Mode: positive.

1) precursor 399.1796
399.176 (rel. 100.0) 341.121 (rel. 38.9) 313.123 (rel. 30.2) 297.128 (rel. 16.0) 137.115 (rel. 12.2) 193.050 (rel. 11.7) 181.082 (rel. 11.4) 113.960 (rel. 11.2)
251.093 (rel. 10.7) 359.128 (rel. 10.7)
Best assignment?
Ion formula C21H28NaO6+; adduct and structure open. Another ion of the same compound would help confirm this. RT 230 s.

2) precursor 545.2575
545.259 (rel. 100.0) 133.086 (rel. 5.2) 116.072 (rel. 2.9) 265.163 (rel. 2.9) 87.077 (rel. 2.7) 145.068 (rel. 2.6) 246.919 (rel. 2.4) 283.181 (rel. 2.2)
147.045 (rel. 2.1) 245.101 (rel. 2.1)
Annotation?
By mass alone: 116.072 C5H10NO2+. RT 240 s.

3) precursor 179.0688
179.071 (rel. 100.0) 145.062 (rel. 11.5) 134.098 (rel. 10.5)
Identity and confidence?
Ion formula C10H11O3+; adduct and structure open. Possibly formed in the source. RT 256 s.

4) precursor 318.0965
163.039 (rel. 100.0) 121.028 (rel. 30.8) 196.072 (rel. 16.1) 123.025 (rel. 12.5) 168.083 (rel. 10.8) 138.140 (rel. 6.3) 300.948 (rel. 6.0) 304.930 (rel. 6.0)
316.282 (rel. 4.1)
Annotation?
Main product ions: 163.039 C9H7O3+, 121.028 C7H5O2+. Best ion formula, uncertain: C16H16NO6+. (p = 0.85). RT 260 s.

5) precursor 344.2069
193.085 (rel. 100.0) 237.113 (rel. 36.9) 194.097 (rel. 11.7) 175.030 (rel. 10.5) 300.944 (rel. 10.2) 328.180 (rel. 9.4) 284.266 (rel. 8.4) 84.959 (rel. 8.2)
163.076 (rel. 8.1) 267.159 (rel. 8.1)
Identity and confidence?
No annotation. RT 262 s.

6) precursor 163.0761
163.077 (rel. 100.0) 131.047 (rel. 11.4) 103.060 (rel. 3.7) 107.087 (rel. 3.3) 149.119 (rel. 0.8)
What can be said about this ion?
Best ion formula, uncertain: C10H11O2+. RT 278 s.

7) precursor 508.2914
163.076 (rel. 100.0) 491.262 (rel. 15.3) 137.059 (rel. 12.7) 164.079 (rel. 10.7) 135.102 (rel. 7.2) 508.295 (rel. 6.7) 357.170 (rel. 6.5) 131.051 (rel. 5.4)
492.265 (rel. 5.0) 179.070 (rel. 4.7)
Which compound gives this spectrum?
By mass alone: 135.102 C6H15O3+. Formula candidates: C24H44N3NaO5P+, score 0.81. The first would be C24H44N3O5P as [M+Na]+. RT 287 s.

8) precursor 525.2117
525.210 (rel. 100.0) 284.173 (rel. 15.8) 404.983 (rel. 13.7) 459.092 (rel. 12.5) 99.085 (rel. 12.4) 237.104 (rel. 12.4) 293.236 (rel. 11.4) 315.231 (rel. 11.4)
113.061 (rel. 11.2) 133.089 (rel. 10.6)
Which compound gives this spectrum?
By mass alone: 113.061 C6H9O2+. RT 308 s.

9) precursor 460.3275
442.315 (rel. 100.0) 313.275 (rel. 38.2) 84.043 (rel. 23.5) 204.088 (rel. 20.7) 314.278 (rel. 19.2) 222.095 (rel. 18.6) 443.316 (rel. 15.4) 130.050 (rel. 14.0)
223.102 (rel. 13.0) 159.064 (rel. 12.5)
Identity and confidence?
Mass differences fit H2O to 442.315. Assigned ions: 442.315 C24H44NO6+, 313.275 C19H37O3+. Best ion formula, uncertain: C24H46NO7+. (p = 0.57). RT 374 s.

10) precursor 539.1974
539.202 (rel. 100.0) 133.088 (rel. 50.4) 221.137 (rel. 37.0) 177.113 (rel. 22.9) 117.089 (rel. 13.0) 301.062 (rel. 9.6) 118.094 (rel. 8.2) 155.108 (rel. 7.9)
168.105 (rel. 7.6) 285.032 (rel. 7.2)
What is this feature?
By mass alone: 155.108 C9H15O2+. RT 407 s.

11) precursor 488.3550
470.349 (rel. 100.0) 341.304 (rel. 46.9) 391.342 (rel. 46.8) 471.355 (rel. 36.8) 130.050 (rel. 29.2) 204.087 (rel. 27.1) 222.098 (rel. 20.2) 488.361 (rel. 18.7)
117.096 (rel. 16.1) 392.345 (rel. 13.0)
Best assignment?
Best ion formula, uncertain: C26H50NO7+. A better scan would help confirm this. (p = 0.81). RT 408 s.

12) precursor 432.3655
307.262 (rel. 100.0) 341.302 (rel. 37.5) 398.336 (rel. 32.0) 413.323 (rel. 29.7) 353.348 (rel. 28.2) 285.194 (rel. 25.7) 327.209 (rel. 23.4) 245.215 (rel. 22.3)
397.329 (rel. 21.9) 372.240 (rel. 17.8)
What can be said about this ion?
Mass differences fit H2O + NH3 to 397.329, C3H9NO2 to 341.302. RT 421 s.

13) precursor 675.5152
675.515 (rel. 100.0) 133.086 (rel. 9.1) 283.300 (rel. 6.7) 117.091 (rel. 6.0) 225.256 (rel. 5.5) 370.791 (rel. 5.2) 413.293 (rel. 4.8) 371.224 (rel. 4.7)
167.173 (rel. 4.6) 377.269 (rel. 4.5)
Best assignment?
Best ion formula, uncertain: C39H72NaO7+. Another ion of the same compound would help confirm this. RT 492 s.

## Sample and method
Organism: Homo sapiens
MS platform: maXis
Preparation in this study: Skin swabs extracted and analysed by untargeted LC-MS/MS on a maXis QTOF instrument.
Material: skin swab
Clinical group: psoriasis
Dataset: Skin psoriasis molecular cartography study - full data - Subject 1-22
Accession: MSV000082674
